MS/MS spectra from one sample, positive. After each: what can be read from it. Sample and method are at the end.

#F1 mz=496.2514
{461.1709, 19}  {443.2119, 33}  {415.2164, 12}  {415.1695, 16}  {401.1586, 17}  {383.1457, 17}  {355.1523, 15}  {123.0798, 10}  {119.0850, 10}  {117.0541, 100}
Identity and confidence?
Peaks explained: 401.1586 C22H25O7+, 117.0541 C5H9O3+. Best ion formula, uncertain: C25H38NO9+. RT 392 s.

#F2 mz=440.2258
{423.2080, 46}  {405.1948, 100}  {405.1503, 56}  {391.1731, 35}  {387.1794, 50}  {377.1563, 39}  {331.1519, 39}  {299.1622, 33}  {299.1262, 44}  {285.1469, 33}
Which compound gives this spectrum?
Fragments: 391.1731 C21H27O7+, 387.1794 C22H27O6+, 331.1519 C19H23O5+, 299.1622 C19H23O3+. Likely formula C22H30O8 ([M+NH4]+, ion C22H34NO8+). RT 403 s.

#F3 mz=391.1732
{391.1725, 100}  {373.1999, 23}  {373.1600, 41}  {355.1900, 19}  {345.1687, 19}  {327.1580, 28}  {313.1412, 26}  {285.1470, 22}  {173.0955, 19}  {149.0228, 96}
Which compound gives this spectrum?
Peaks explained: 327.1580 C20H23O4+, 313.1412 C19H21O4+, 149.0228 C8H5O3+. Likely formula C21H26O7 ([M+H]+, ion C21H27O7+). RT 382 s.

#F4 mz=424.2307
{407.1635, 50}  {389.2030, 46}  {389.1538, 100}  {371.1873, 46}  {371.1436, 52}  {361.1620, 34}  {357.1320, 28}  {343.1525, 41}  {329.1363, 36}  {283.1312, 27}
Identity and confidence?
Ion formula C22H34NO7+; adduct and structure open. This scan alone may not settle the call. RT 391 s.

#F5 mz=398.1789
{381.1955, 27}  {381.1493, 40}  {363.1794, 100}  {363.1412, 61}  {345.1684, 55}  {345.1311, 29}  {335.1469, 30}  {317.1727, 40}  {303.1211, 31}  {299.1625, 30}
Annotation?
Peaks explained: 363.1412 C19H23O7+, 303.1211 C17H19O5+. Likely formula C19H24O8 ([M+NH4]+, ion C19H28NO8+). RT 370 s.

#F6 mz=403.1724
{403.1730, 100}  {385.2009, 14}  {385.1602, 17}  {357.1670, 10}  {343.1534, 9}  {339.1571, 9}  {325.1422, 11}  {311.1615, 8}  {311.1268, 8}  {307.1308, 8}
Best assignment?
Likely formula C22H26O7 ([M+H]+, ion C22H27O7+). This scan alone may not settle the call. RT 389 s.
Candidates for C22H26O7 [M+H]+, with the chance of each: CC(=O)OC1=CC(C)C2CC3OC(=O)CC4C(C)=C(O)C(=O)C(C2(C)C1=O)C34C 0.06; COC1=CC(C)C2CC3OC(=O)CC4C(C=O)=C(OC)C(=O)C(C2(C)C1=O)C34C (in silico) 0.04; C=C1C(=O)C23C(=O)C(O)C4C(C)(C)C5OCC4(C(=O)C5=COC)C2CCC1C3O 0.03; C=C(C)C1CC(=O)C2(C(=O)OC)C(OC)C(=O)C3=C(C)CC4OC(=O)C(C34)C2C1 0.03; not listed 0.84

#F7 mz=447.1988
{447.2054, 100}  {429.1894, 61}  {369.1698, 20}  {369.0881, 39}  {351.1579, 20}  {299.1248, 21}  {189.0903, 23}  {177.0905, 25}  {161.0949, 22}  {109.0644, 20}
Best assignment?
Main product ions: 429.1894 C24H29O7+, 351.1579 C22H23O4+, 189.0903 C12H13O2+, 177.0905 C11H13O2+, 161.0949 C11H13O+, 109.0644 C7H9O+. Likely formula C24H30O8 ([M+H]+, ion C24H31O8+). RT 374 s.

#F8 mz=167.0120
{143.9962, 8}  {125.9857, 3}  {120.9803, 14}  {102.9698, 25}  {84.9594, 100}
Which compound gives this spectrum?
Likely inorganic or metal-containing ion. RT 391 s.

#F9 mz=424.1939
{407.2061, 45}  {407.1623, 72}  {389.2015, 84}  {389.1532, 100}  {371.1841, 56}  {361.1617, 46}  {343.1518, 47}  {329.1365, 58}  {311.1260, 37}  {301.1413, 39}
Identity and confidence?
Peaks explained: 343.1518 C20H23O5+, 329.1365 C19H21O5+, 311.1260 C19H19O4+, 301.1413 C18H21O4+. Likely formula C21H26O8 ([M+NH4]+, ion C21H30NO8+). RT 398 s.

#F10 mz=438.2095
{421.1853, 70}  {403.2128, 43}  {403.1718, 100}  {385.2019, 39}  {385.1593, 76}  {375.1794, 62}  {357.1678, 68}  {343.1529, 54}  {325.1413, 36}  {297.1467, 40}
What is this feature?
Fragment formulas: 421.1853 C22H29O8+, 375.1794 C21H27O6+, 357.1678 C21H25O5+. Likely formula C22H28O8 ([M+NH4]+, ion C22H32NO8+). RT 391 s.

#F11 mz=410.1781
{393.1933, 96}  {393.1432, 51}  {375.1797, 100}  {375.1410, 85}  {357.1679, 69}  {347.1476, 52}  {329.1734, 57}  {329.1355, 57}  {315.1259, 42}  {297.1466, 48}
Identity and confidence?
Peaks explained: 375.1410 C20H23O7+, 347.1476 C19H23O6+. Likely formula C20H24O8 ([M+NH4]+, ion C20H28NO8+). RT 384 s.

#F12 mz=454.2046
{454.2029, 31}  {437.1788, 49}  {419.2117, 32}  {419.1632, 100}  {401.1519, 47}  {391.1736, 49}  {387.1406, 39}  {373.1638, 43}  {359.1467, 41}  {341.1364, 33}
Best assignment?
Likely formula C22H28O9 ([M+NH4]+, ion C22H32NO9+). RT 380 s.

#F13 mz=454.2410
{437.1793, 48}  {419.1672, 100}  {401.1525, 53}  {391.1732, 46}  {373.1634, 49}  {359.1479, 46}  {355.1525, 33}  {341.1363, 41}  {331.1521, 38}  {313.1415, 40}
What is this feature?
Likely formula C23H32O8 ([M+NH4]+, ion C23H36NO8+). RT 364 s.

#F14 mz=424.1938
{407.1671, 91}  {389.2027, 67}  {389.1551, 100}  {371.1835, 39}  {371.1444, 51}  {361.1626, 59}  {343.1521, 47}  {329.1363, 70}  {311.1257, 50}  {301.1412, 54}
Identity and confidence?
Fragments: 407.1671 C21H27O8+, 361.1626 C20H25O6+, 329.1363 C19H21O5+, 301.1412 C18H21O4+. Likely formula C21H26O8 ([M+NH4]+, ion C21H30NO8+). RT 362 s.

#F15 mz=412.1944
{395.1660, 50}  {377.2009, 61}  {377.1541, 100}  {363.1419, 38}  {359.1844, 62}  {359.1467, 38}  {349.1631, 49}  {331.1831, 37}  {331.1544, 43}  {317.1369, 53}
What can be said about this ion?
Likely formula C20H26O8 ([M+NH4]+, ion C20H30NO8+). This scan alone may not settle the call. RT 402 s.

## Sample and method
Source given for the study: environmental samples
Instrument: Q Exactive
Preparation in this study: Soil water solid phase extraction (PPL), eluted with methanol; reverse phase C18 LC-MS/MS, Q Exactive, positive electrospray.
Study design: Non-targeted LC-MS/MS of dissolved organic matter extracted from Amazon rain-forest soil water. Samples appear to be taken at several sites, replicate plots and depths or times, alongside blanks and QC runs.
Setting: Amazon rain-forest soil
Extract: solid phase extraction (PPL), methanol
Material: soil dissolved organic matter
Method: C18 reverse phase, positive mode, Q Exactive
Title: Soil DOM
Keywords: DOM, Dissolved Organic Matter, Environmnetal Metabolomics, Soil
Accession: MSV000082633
